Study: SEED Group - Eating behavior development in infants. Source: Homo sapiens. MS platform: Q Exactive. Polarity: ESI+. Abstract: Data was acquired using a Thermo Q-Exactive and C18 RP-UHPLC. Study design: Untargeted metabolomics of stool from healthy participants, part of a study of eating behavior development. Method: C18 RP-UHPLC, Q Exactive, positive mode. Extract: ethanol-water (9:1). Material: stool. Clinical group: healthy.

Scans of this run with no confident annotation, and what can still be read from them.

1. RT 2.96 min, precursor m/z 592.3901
strong (>30%): 89.060 [C4H9O2+] 133.086
medium (5-30%): 177.112 [C8H17O4+] 87.044 [C4H7O2+]
weak (<5%): 131.070 547.332 221.140 90.063 175.096
Annotation: C26H58NO13+; most likely C26H54O13 as [M+NH4]+. No structure assigned. Likely class: Organooxygen compounds.
Candidates for C26H54O13 [M+NH4]+, with the chance of each: CCOCCOCCOCCOCCOCCOCCOCCOCCOCCOCCOCCOCCO, p=43%; OCCOCCOCCOCCOCCOCCCCOCCOCCOCCOCCOCCOCCO, p=5%; none of these, p=52%

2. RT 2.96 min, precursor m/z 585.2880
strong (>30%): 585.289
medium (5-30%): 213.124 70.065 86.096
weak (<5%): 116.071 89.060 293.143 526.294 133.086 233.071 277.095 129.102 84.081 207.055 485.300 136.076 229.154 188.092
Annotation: Low-mass fragments fit 116.071 C5H10NO2+, 89.060 C4H9O2+, 86.096 C5H12N+, 84.081 C5H10N+, 70.065 C4H8N+. Commonly read as 89.060 (polyethylene glycol unit), 86.096 (leucine or isoleucine immonium), 70.065 (proline immonium), though other structures fit. No confident formula. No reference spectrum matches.

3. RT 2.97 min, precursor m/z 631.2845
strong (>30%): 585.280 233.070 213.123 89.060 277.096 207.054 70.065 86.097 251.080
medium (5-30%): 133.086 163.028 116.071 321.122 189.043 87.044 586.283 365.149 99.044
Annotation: Losses from the precursor: CH2O2 to 585.280. Low-mass fragments fit 116.071 C5H10NO2+, 99.044 C5H7O2+, 89.060 C4H9O2+, 87.044 C4H7O2+, 86.097 C5H12N+, 70.065 C4H8N+. Commonly read as 89.060 (polyethylene glycol unit), 86.097 (leucine or isoleucine immonium), 70.065 (proline immonium), though other structures fit. No confident formula. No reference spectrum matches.

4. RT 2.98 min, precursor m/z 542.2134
strong (>30%): 144.081 [C10H10N+] 381.130 [C17H21N2O8+ (C10H11NO lost)] 315.097 [C16H15N2O5+] 269.092 [C15H13N2O3+]
medium (5-30%): 210.091 [C14H12NO+] 172.061 [C7H10NO4+] 506.192 [C27H28N3O7+ (2 H2O lost)] 138.055 [C7H8NO2+] 156.081 [C11H10N+] 151.050 [C7H7N2O2+] 85.040 [C3H5N2O+] 136.076 [C8H10NO+] 82.029 [C4H4NO+] 363.131 [C18H21NO7+•] 458.172 [C26H24N3O5+ (CH8O4 lost)] 345.109 [C17H17N2O6+ (C10H15NO3 lost)] 156.066 [C7H10NO3+] 229.082 [C9H13N2O5+]
Annotation: Tentative composition C27H32N3O9+.

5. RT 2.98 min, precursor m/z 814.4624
strong (>30%): 89.060 [C4H9O2+] 133.086
medium (5-30%): 87.044 [C4H7O2+] 177.112 [C8H17O4+]
weak (<5%): 131.070 [C6H11O3+] 81.034 [C5H5O+] 175.097 447.348 86.097 73.065 70.065 79.054 221.139
Annotation: C34H72NO20+; most likely C34H68O20 as [M+NH4]+. No structure assigned.
Candidates for C34H68O20 [M+NH4]+, with the chance of each: OCCOCCOCCOCCOCCOCCOCCOCCOCCOCCOCCOCCOCCOCCOC1OC(CO)C(O)C(O)C1O (in silico), p=15%; none of these, p=85%

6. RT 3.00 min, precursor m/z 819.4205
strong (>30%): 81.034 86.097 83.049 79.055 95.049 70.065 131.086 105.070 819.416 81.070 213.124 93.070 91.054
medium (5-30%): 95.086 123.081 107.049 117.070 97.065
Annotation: Low-mass fragments fit 131.086 C10H11+, 123.081 C8H11O+, 117.070 C9H9+, 105.070 C8H9+, 95.086 C7H11+, 95.049 C6H7O+, 93.070 C7H9+, 91.054 C7H7+, 86.097 C5H12N+, 83.049 C5H7O+, 81.070 C6H9+, 81.034 C5H5O+, 79.055 C6H7+, 70.065 C4H8N+. Commonly read as 91.054 (benzyl or tropylium), 86.097 (leucine or isoleucine immonium), 70.065 (proline immonium), though other structures fit. No confident formula. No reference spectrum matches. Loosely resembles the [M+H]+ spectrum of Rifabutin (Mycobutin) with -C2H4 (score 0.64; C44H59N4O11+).

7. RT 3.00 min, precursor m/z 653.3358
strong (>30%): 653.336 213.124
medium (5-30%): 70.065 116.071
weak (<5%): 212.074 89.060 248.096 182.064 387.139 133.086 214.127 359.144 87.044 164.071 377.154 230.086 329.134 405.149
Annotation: Low-mass fragments fit 116.071 C5H10NO2+, 89.060 C4H9O2+, 70.065 C4H8N+. Commonly read as 70.065 (proline immonium), though other structures fit. No confident formula. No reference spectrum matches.

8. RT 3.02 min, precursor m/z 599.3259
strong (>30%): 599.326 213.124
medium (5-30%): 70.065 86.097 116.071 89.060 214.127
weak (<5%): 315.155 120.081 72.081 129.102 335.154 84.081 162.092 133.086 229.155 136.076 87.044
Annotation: Low-mass fragments fit 129.102 C6H13N2O+, 120.081 C8H10N+, 116.071 C5H10NO2+, 89.060 C4H9O2+, 86.097 C5H12N+, 72.081 C4H10N+, 70.065 C4H8N+. Commonly read as 86.097 (leucine or isoleucine immonium), 70.065 (proline immonium), though other structures fit. No confident formula. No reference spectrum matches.

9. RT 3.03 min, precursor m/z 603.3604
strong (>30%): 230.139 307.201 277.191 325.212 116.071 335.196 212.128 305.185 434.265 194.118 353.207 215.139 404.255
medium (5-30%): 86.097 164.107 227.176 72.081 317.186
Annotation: Low-mass fragments fit 164.107 C10H14NO+, 116.071 C5H10NO2+, 86.097 C5H12N+, 72.081 C4H10N+. Commonly read as 86.097 (leucine or isoleucine immonium), though other structures fit. No confident formula. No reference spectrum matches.

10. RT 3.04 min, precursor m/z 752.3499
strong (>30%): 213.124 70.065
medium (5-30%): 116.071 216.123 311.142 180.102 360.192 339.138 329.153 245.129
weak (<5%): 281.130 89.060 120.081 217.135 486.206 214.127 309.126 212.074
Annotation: Low-mass fragments fit 116.071 C5H10NO2+, 70.065 C4H8N+. Commonly read as 70.065 (proline immonium), though other structures fit. No confident formula. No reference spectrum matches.

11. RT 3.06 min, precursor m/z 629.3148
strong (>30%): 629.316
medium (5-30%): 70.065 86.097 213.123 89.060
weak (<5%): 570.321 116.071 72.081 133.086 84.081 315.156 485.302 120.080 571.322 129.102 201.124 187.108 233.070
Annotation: Low-mass fragments fit 120.080 C8H10N+, 116.071 C5H10NO2+, 89.060 C4H9O2+, 86.097 C5H12N+, 84.081 C5H10N+, 72.081 C4H10N+, 70.065 C4H8N+. Commonly read as 120.080 (phenylalanine immonium), 89.060 (polyethylene glycol unit), 86.097 (leucine or isoleucine immonium), though other structures fit. No confident formula. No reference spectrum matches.

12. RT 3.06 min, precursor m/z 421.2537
strong (>30%): 337.212 [C18H29N2O4+ (CH8O4 lost)] 216.123 [C10H18NO4+] 385.234 [C19H33N2O6+ (2 H2O lost)] 160.133 [C8H18NO2+] 86.096 [C5H12N+] 89.060 [C4H9O2+] 150.091 [C9H12NO+]
medium (5-30%): 72.081 [C4H10N+] 385.195 259.201 [C13H27N2O3+ (C6H10O5 lost)] 367.223 [C19H31N2O5+ (3 H2O lost)] 182.118 [C10H16NO2+] 238.144 164.107 [C10H14NO+] 286.164 [C14H24NO5+ (C5H13NO3 lost)] 198.112 [C10H16NO3+] 180.102 [C10H14NO2+] 263.175
Annotation: C19H37N2O8+; most likely C19H36N2O8 as [M+H]+. No structure assigned.

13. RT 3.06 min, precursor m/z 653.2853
strong (>30%): 213.124 [C10H17N2O3+] 70.065 [C4H8N+]
medium (5-30%): 89.060 [C4H9O2+] 116.071 [C5H10NO2+] 133.086 212.074 [C10H14NO2S+] 263.139 [C14H19N2O3+] 182.064 [C9H12NOS+] 248.095 [C10H18NO4S+] 387.137 [C20H23N2O4S+]
weak (<5%): 214.127 86.097 [C5H12N+] 87.044 164.071 359.143 377.153 177.112 230.084
Annotation: C30H45N4O10S+; most likely C30H44N4O10S as [M+H]+. No structure assigned.
Candidates for C30H44N4O10S [M+H]+, with the chance of each: CSCCC(NCC(=O)C(O)C(O)C(O)CO)C(=O)NC(Cc1ccccc1)C(=O)N1CCCC1C(=O)N1CCCC1C(=O)O (in silico), p=22%; none of these, p=78%

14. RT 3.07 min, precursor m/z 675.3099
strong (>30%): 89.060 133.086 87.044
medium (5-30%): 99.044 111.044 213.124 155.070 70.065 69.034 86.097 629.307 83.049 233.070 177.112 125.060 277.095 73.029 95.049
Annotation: Losses from the precursor: CH2O2 to 629.307. Low-mass fragments fit 155.070 C8H11O3+, 125.060 C7H9O2+, 111.044 C6H7O2+, 99.044 C5H7O2+, 95.049 C6H7O+, 89.060 C4H9O2+, 87.044 C4H7O2+, 86.097 C5H12N+, 83.049 C5H7O+, 73.029 C3H5O2+, 70.065 C4H8N+, 69.034 C4H5O+. Commonly read as 89.060 (polyethylene glycol unit), though other structures fit. Candidate ion formulas, none certain: C34H47N2O12+ (score 0.39, explains 100%). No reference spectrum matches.

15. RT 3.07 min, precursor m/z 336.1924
strong (>30%): 143.118 [C7H15N2O+ (C10H11NO3 lost)] 120.081 [C8H10N+] 86.097 [C5H12N+] 166.086 [C9H12NO2+ (C8H14N2O2 lost)]
medium (5-30%): 177.102 [C10H13N2O+ (C7H13NO3 lost)] 171.113 [C8H15N2O2+ (C9H11NO2 lost)] 70.065 [C4H8N+] 116.071 [C5H10NO2+] 84.081 [C5H10N+] 178.086 [C10H12NO2+ (C7H14N2O2 lost)]
weak (<5%): 205.098 [C11H13N2O2+ (C6H13NO2 lost)] 72.081 [C4H10N+] 132.102 [C6H14NO2+] 233.165 144.122 121.084 132.081 129.102
Annotation: [M+H]+ of C17H25N3O4; a weak lead is Gly-Leu-Phe, CC(C)CC(NC(=O)CN)C(=O)NC(Cc1ccccc1)C(=O)O or something close to it.
Candidates for C17H25N3O4 [M+H]+, with the chance of each: Gly-Leu-Phe, CC(C)CC(NC(=O)CN)C(=O)NC(Cc1ccccc1)C(=O)O, p=29%; Gly-Phe-Leu, CC(C)CC(NC(=O)C(Cc1ccccc1)NC(=O)CN)C(=O)O, p=5%; Gly-Phe-Ile, CCC(C)C(NC(=O)C(Cc1ccccc1)NC(=O)CN)C(=O)O, p=5%; Gly-Ile-Phe, CCC(C)C(NC(=O)CN)C(=O)NC(Cc1ccccc1)C(=O)O, p=5%; none of these, p=56%

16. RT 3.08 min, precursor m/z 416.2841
strong (>30%): 86.097 89.060 [C4H9O2+] 133.086 117.091 [C6H13O2+] 72.081 73.065 [C4H9O+]
medium (5-30%): 230.139 185.129 70.065 116.071 157.134 143.118 171.113 177.112 [C8H17O4+] 161.117 [C8H17O3+] 84.081 170.060 272.176
Annotation: The ion is C18H42NO9+. A better scan would help confirm this.

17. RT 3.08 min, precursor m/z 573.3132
strong (>30%): 213.124 [C10H17N2O3+] 70.065 [C4H8N+]
medium (5-30%): 116.071 [C5H10NO2+] 72.081 [C4H10N+] 86.097 [C5H12N+] 114.091 [C6H12NO+] 214.127 213.159 [C11H21N2O2+]
weak (<5%): 223.144 241.155 198.113 216.123 229.155 234.134 195.149 84.081 89.060
Annotation: Tentative composition C26H45N4O10+. A better scan would help confirm this.

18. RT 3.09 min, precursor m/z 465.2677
strong (>30%): 86.097 [C5H12N+] 120.081 [C8H10N+] 89.060
medium (5-30%): 70.065 [C4H8N+] 133.086 136.076 [C8H10NO+] 116.071 [C5H10NO2+] 72.081 [C4H10N+] 84.081 [C5H10N+] 209.134 143.118 [C7H15N2O+] 87.044 [C4H7O2+] 185.133 [C14H17+] 132.102 [C6H14NO2+] 166.090 195.118 [C15H15+] 257.195 144.083
Annotation: Tentative composition C23H37N4O6+. A better scan would help confirm this.

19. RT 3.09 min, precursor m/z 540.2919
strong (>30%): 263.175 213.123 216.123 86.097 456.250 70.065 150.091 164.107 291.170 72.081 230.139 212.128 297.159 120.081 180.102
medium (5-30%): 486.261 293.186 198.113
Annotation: Losses from the precursor: 3 H2O to 486.261. Low-mass fragments fit 164.107 C10H14NO+, 150.091 C9H12NO+, 120.081 C8H10N+, 86.097 C5H12N+, 72.081 C4H10N+, 70.065 C4H8N+. Commonly read as 120.081 (phenylalanine immonium), 86.097 (leucine or isoleucine immonium), 70.065 (proline immonium), though other structures fit. Candidate ion formulas, none certain: C26H42N3O9+ (score 0.16, explains 100%). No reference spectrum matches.

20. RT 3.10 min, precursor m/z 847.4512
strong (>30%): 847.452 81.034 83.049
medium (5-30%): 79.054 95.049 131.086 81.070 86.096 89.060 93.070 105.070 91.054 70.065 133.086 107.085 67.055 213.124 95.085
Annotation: Low-mass fragments fit 131.086 C10H11+, 107.085 C8H11+, 105.070 C8H9+, 95.085 C7H11+, 95.049 C6H7O+, 93.070 C7H9+, 91.054 C7H7+, 89.060 C4H9O2+, 86.096 C5H12N+, 83.049 C5H7O+, 81.070 C6H9+, 81.034 C5H5O+, 79.054 C6H7+, 70.065 C4H8N+, 67.055 C5H7+. Commonly read as 91.054 (benzyl or tropylium), 89.060 (polyethylene glycol unit), 86.096 (leucine or isoleucine immonium), though other structures fit. No confident formula. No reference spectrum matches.

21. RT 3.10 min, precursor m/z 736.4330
strong (>30%): 89.060 [C4H9O2+] 133.086
medium (5-30%): 99.044 [C5H7O2+] 87.044 [C4H7O2+] 177.112 [C8H17O4+] 155.070 [C8H11O3+] 173.081 [C8H13O4+] 129.055 [C6H9O3+] 111.044 [C6H7O2+] 69.034 [C4H5O+]
weak (<5%): 81.034 [C5H5O+] 83.049 [C5H7O+] 73.029 [C3H5O2+] 131.070 [C6H11O3+] 217.107 125.060 95.049 73.065
Annotation: C32H66NO17+; most likely C32H62O17 as [M+NH4]+. No structure assigned.
Candidates for C32H62O17 [M+NH4]+, with the chance of each: OCCOCCOCCOCCOCCOCCOCCOC1COC2C(OCCOCCOCCOCCOCCOCCO)COC12 (in silico), p=12%; none of these, p=88%

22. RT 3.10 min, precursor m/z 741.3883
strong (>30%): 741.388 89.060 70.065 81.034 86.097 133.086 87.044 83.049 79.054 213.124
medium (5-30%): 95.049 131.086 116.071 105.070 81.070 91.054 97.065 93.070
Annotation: Low-mass fragments fit 131.086 C10H11+, 116.071 C5H10NO2+, 105.070 C8H9+, 97.065 C6H9O+, 95.049 C6H7O+, 93.070 C7H9+, 91.054 C7H7+, 89.060 C4H9O2+, 87.044 C4H7O2+, 86.097 C5H12N+, 83.049 C5H7O+, 81.070 C6H9+, 81.034 C5H5O+, 79.054 C6H7+, 70.065 C4H8N+. Commonly read as 91.054 (benzyl or tropylium), 89.060 (polyethylene glycol unit), 86.097 (leucine or isoleucine immonium), though other structures fit. No confident formula. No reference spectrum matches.

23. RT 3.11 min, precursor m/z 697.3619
strong (>30%): 697.362 [C32H57O16+ precursor] 89.060 [C4H9O2+]
medium (5-30%): 133.086 177.112 [C8H17O4+] 87.044 [C4H7O2+]
weak (<5%): 70.065 86.096 134.089 90.063 131.070 213.124 84.081 116.070 560.305 62.061 221.137 110.072 178.116
Annotation: Tentative composition C32H57O16+. A better scan would help confirm this.

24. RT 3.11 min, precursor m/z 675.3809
strong (>30%): 89.060 [C4H9O2+] 133.086 87.044 [C4H7O2+]
medium (5-30%): 99.044 [C5H7O2+] 111.044 [C6H7O2+] 155.070 [C8H11O3+] 69.034 [C4H5O+] 177.112 [C8H17O4+] 83.049 [C5H7O+] 125.060 [C7H9O2+] 337.169 73.029 [C3H5O2+] 131.070 [C6H11O3+]
weak (<5%): 173.081 [C8H13O4+] 137.060 95.049 70.065 129.055
Annotation: Tentative composition C30H59O16+.

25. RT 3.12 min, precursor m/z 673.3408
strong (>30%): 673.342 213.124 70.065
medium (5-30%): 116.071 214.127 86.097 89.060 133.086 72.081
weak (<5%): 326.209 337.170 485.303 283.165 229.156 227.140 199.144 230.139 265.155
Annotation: Low-mass fragments fit 116.071 C5H10NO2+, 89.060 C4H9O2+, 86.097 C5H12N+, 72.081 C4H10N+, 70.065 C4H8N+. Commonly read as 70.065 (proline immonium), though other structures fit. No confident formula. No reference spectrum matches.
